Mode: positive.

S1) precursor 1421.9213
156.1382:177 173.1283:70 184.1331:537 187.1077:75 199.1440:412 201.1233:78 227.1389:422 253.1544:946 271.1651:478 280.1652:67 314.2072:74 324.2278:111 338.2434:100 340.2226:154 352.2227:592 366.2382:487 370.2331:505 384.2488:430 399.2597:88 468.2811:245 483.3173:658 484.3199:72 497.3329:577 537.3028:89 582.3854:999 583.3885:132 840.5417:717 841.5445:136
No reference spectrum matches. No confident formula. Small ions: 173.1283 C8H17N2O2+, 156.1382 C9H18NO+. RT = 9.0 min

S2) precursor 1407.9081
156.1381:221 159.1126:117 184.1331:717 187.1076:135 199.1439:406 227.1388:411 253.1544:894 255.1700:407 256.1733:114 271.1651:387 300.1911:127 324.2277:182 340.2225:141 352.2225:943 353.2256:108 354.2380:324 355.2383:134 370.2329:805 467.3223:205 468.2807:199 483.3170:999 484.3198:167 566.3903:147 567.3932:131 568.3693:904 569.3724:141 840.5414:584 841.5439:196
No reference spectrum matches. No confident formula. Small ions: 159.1126 C7H15N2O2+, 156.1381 C9H18NO+. RT = 9.0 min

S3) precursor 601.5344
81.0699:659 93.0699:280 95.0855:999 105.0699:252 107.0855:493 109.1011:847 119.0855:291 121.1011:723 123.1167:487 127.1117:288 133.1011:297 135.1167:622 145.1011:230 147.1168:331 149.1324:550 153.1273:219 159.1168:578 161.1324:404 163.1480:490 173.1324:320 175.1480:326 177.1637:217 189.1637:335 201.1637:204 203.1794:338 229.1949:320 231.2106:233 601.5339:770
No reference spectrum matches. Candidate ion formulas, none certain: C43H69O+ (score 0.88, explains 100%). The first would be C43H68O as [M+H]+. If C43H69O+: peaks explained: 231.2106 C17H27+, 229.1949 C17H25+, 203.1794 C15H23+, 201.1637 C15H21+, 189.1637 C14H21+, 177.1637 C13H21+, 175.1480 C13H19+, 173.1324 C13H17+, 163.1480 C12H19+, 161.1324 C12H17+, 159.1168 C12H15+, 153.1273 C10H17O+, 149.1324 C11H17+, 145.1011 C11H13+, 127.1117 C8H15O+, 119.0855 C9H11+, 109.1011 C8H13+, 107.0855 C8H11+, 105.0699 C8H9+, 95.0855 C7H11+, 93.0699 C7H9+, 81.0699 C6H9+. RT = 9.0 min

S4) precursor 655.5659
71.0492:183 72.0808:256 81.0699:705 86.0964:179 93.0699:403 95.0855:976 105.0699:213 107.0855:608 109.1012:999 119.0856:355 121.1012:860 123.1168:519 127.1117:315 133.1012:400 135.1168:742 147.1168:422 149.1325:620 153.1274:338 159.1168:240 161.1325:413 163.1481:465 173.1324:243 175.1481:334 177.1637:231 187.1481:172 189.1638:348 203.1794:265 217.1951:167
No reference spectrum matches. No confident formula. Small ions: 173.1324 C13H17+, 163.1481 C12H19+, 161.1325 C12H17+, 159.1168 C12H15+, 153.1274 C10H17O+, 149.1325 C11H17+, 127.1117 C8H15O+, 119.0856 C9H11+, 109.1012 C8H13+, 107.0855 C8H11+, 105.0699 C8H9+, 95.0855 C7H11+, 93.0699 C7H9+, 86.0964 C5H12N+, 81.0699 C6H9+, 72.0808 C4H10N+, 71.0492 C4H7O+. RT = 9.0 min

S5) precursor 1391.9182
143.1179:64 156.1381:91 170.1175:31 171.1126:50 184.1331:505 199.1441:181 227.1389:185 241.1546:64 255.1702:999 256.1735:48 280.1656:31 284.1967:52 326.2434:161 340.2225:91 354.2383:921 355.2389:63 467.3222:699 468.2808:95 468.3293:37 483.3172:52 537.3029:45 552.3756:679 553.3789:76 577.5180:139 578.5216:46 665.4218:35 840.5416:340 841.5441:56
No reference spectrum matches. No confident formula. Small ions: 156.1381 C9H18NO+, 143.1179 C7H15N2O+. RT = 9.0 min

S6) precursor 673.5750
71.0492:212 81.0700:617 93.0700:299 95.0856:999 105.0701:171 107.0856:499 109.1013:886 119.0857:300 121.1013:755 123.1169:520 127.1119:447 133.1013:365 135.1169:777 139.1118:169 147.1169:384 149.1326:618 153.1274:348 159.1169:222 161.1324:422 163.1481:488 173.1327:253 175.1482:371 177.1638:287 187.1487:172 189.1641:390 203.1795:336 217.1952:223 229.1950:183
Ion formula probably C41H78NaO5+. RT = 9.1 min.
Annotated peaks: 229.1950 C17H25+; 217.1952 C16H25+; 203.1795 C15H23+; 189.1641 C14H21+; 187.1487 C14H19+; 177.1638 C13H21+; 175.1482 C13H19+; 173.1327 C13H17+; 163.1481 C12H19+; 161.1324 C12H17+; 159.1169 C12H15+; 153.1274 C10H17O+; 149.1326 C11H17+; 139.1118 C9H15O+; 127.1119 C8H15O+; 119.0857 C9H11+; 109.1013 C8H13+; 107.0856 C8H11+; 105.0701 C8H9+; 95.0856 C7H11+; 93.0700 C7H9+; 81.0700 C6H9+; 71.0492 C4H7O+

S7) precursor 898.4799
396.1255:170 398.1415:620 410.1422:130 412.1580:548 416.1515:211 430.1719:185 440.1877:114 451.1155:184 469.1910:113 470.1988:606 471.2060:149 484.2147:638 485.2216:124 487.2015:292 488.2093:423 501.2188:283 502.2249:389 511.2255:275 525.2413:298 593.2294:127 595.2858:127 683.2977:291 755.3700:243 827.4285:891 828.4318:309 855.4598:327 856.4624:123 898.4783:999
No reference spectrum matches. No confident formula. RT = 9.1 min

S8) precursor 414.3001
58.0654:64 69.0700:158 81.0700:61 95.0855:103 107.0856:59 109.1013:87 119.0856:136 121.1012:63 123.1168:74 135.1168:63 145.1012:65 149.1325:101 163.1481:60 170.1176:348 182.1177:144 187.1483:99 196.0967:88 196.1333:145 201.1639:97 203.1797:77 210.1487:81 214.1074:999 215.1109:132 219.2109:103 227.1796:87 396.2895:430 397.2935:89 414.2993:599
Likely formula C26H39NO3 ([M+H]+, ion C26H40NO3+). Estimated probability 0.99. RT = 9.1 min.
Annotated peaks: 414.2993 C26H40NO3+ (precursor); 396.2895 C26H38NO2+ (H2O lost); 227.1796 C17H23+; 219.2109 C16H27+; 210.1487 C12H20NO2+; 203.1797 C15H23+; 201.1639 C15H21+; 196.1333 C11H18NO2+; 196.0967 C10H14NO3+; 187.1483 C14H19+; 182.1177 C10H16NO2+; 170.1176 C9H16NO2+; 163.1481 C12H19+; 149.1325 C11H17+; 145.1012 C11H13+; 119.0856 C9H11+; 109.1013 C8H13+; 107.0856 C8H11+; 95.0855 C7H11+; 81.0700 C6H9+; 69.0700 C5H9+; 58.0654 C3H8N+
Ranked candidates for C26H39NO3 [M+H]+: CC=C(C)C1C=CC2CC(C)CC(C)C2C1C(O)=C1C(=O)C(C(C)CC)N(C)C1=O 28%; Trichobotrysin E, CC=C(C)C1C(C)=CC2CCCC(C)C2C1C(O)=C1C(=O)C(C(C)CC)N(C)C1=O 17%; other 55%

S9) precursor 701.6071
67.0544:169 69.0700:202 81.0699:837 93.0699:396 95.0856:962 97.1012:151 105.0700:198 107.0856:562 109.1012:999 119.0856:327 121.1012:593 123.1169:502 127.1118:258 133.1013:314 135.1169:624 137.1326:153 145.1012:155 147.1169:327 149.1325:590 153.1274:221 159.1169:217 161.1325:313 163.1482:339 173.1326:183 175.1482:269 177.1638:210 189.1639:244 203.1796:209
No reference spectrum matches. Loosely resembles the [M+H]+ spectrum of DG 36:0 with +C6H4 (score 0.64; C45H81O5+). Candidate ion formulas, none certain: C45H81O5+ (score 0.82, explains 100%). The first would be C45H80O5 as [M+H]+. If C45H81O5+: fragment formulas: 203.1796 C15H23+, 189.1639 C14H21+, 177.1638 C13H21+, 175.1482 C13H19+, 173.1326 C13H17+, 163.1482 C12H19+, 161.1325 C12H17+, 159.1169 C12H15+, 153.1274 C10H17O+, 149.1325 C11H17+, 145.1012 C11H13+, 137.1326 C10H17+, 127.1118 C8H15O+, 119.0856 C9H11+, 109.1012 C8H13+, 107.0856 C8H11+, 105.0700 C8H9+, 97.1012 C7H13+, 95.0856 C7H11+, 93.0699 C7H9+, 81.0699 C6H9+, 69.0700 C5H9+, 67.0544 C5H7+. RT = 9.1 min

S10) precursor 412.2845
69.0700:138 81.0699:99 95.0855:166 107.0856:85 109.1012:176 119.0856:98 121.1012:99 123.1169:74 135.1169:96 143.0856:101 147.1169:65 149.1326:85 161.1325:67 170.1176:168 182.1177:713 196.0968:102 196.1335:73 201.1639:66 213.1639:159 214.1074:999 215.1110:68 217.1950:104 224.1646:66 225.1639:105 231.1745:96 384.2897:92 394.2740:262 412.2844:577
The ion is C26H38NO3+. Class: Prenol lipids. Estimated probability 0.99. RT = 9.2 min.
Annotated peaks: 412.2844 C26H38NO3+ (precursor); 394.2740 C26H36NO2+ (H2O lost); 384.2897 C25H38NO2+ (CO lost); 231.1745 C16H23O+; 225.1639 C17H21+; 224.1646 C13H22NO2+; 217.1950 C16H25+; 213.1639 C16H21+; 201.1639 C15H21+; 196.1335 C11H18NO2+; 196.0968 C10H14NO3+; 182.1177 C10H16NO2+; 170.1176 C9H16NO2+; 161.1325 C12H17+; 149.1326 C11H17+; 143.0856 C11H11+; 119.0856 C9H11+; 109.1012 C8H13+; 107.0856 C8H11+; 95.0855 C7H11+; 81.0699 C6H9+; 69.0700 C5H9+

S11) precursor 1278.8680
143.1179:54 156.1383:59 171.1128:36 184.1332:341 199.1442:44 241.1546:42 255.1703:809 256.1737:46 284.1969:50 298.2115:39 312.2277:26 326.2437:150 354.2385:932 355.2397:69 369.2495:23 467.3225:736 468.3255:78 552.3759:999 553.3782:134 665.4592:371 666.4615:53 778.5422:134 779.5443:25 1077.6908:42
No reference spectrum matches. No confident formula. Small ions: 156.1383 C9H18NO+, 143.1179 C7H15N2O+. RT = 9.2 min

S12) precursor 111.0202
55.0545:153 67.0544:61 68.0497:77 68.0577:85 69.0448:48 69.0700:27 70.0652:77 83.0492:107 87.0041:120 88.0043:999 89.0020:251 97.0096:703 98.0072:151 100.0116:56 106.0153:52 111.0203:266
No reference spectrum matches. No confident formula. RT = 9.2 min

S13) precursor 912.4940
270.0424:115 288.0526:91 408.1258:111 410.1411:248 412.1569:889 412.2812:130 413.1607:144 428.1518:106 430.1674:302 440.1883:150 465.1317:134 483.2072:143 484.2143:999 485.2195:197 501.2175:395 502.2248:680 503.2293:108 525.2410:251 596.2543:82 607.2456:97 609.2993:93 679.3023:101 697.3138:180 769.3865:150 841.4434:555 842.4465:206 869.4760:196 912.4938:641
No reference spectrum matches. No confident formula. RT = 9.2 min

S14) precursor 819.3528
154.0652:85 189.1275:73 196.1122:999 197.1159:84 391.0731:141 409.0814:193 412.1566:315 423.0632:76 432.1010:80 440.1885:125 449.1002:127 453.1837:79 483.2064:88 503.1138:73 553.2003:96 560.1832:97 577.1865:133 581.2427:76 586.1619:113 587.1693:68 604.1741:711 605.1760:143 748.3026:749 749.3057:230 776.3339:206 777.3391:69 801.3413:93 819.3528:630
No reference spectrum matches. No confident formula. RT = 9.3 min

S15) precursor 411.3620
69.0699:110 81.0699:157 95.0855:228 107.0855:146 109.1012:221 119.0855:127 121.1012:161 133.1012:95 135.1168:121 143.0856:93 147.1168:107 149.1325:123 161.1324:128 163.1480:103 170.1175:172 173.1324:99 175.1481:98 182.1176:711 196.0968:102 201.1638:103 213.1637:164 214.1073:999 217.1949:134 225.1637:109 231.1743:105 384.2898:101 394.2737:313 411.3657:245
Ion formula probably C29H47O+. This ion alone may not settle the call. RT = 9.3 min

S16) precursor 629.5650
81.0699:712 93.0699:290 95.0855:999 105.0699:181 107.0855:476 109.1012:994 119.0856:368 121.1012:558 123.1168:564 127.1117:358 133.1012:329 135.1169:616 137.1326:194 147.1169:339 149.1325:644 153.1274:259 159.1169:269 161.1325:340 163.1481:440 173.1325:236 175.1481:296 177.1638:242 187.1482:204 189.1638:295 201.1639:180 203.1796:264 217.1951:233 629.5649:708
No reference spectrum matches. Candidate ion formulas, none certain: C45H73O+ (score 0.84, explains 100%). The first would be C45H72O as [M+H]+. If C45H73O+: peaks explained: 217.1951 C16H25+, 203.1796 C15H23+, 201.1639 C15H21+, 189.1638 C14H21+, 187.1482 C14H19+, 177.1638 C13H21+, 175.1481 C13H19+, 173.1325 C13H17+, 163.1481 C12H19+, 161.1325 C12H17+, 159.1169 C12H15+, 153.1274 C10H17O+, 149.1325 C11H17+, 137.1326 C10H17+, 127.1117 C8H15O+, 119.0856 C9H11+, 109.1012 C8H13+, 107.0855 C8H11+, 105.0699 C8H9+, 95.0855 C7H11+, 93.0699 C7H9+, 81.0699 C6H9+. RT = 9.3 min

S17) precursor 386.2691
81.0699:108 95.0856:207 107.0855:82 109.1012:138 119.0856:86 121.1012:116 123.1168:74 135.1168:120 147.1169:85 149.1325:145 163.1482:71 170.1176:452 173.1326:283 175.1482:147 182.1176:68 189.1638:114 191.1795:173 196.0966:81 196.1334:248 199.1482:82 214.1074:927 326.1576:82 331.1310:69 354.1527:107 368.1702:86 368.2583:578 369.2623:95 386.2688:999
Likely formula C24H35NO3 ([M+H]+, ion C24H36NO3+). Estimated probability 0.89. RT = 9.3 min.
Annotated peaks: 386.2688 C24H36NO3+ (precursor); 368.2583 C24H34NO2+ (H2O lost); 199.1482 C15H19+; 196.1334 C11H18NO2+; 196.0966 C10H14NO3+; 191.1795 C14H23+; 189.1638 C14H21+; 182.1176 C10H16NO2+; 175.1482 C13H19+; 173.1326 C13H17+; 170.1176 C9H16NO2+; 163.1482 C12H19+; 149.1325 C11H17+; 119.0856 C9H11+; 109.1012 C8H13+; 107.0855 C8H11+; 95.0856 C7H11+; 81.0699 C6H9+

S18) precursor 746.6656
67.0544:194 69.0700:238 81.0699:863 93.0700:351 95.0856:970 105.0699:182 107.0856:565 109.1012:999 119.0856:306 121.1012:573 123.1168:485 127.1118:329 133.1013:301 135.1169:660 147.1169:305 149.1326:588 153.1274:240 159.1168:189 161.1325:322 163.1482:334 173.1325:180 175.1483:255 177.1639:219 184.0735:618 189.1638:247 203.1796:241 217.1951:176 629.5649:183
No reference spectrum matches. Candidate ion formulas, none certain: C47H88NO5+ (score 0.88, explains 100%). If C47H88NO5+: fragments: 629.5649 C45H73O+, 217.1951 C16H25+, 203.1796 C15H23+, 189.1638 C14H21+, 177.1639 C13H21+, 175.1483 C13H19+, 173.1325 C13H17+, 163.1482 C12H19+, 161.1325 C12H17+, 159.1168 C12H15+, 153.1274 C10H17O+, 149.1326 C11H17+, 127.1118 C8H15O+, 119.0856 C9H11+, 109.1012 C8H13+, 107.0856 C8H11+, 105.0699 C8H9+, 95.0856 C7H11+, 93.0700 C7H9+, 81.0699 C6H9+, 69.0700 C5H9+, 67.0544 C5H7+. RT = 9.3 min

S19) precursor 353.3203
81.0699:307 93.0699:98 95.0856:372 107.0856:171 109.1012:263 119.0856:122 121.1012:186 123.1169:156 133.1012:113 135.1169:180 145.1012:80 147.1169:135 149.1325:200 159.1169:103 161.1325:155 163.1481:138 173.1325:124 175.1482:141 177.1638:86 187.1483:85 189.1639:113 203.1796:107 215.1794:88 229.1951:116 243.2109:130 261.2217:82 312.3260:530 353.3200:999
Ion formula probably C26H41+. Estimated probability 0.78. RT = 9.4 min.
Annotated peaks: 353.3200 C26H41+ (precursor); 243.2109 C18H27+; 229.1951 C17H25+; 215.1794 C16H23+; 203.1796 C15H23+; 189.1639 C14H21+; 187.1483 C14H19+; 177.1638 C13H21+; 175.1482 C13H19+; 173.1325 C13H17+; 163.1481 C12H19+; 161.1325 C12H17+; 159.1169 C12H15+; 149.1325 C11H17+; 145.1012 C11H13+; 119.0856 C9H11+; 109.1012 C8H13+; 107.0856 C8H11+; 95.0856 C7H11+; 93.0699 C7H9+; 81.0699 C6H9+

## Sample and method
Sample origin: Alternaria
Mass spectrometer: Q Exactive
Extract: ethyl acetate
Material: fungal culture extract
Method: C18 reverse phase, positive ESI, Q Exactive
Time: 3 weeks
Dataset: Chemical and Genetic Fungal Diversity
